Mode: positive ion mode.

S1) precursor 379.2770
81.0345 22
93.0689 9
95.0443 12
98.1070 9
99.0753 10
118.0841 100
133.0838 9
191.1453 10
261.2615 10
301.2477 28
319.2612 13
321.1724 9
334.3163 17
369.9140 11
By mass alone: 93.0689 C7H9+. It comes off at 7.1 min.

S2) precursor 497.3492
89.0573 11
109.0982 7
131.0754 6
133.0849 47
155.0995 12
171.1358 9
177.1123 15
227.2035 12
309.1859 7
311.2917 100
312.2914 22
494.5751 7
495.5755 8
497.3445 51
Best ion formula, uncertain: C28H49O7+. A better scan would help confirm this. It comes off at 7.9 min.
Annotated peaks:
- 497.3445 = precursor
- 311.2917 = C20H39O2+
- 171.1358 = C10H19O2+

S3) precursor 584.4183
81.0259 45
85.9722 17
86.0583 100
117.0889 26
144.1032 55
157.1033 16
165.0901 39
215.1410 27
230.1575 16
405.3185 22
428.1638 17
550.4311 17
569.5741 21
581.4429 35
By mass alone: 86.0583 C4H8NO+. It comes off at 8.8 min.

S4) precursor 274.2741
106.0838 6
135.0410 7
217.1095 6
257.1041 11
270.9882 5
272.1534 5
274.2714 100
Best ion formula, uncertain: C16H36NO2+. It comes off at 10.1 min.

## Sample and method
Sample origin: Homo sapiens
Acquired on: maXis impact HD
Material: stool (fecal swab)
Method: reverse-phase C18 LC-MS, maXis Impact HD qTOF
Extract: 90% ethanol-water
Dataset: American Gut Phase 1 - Metabolomics
Accession: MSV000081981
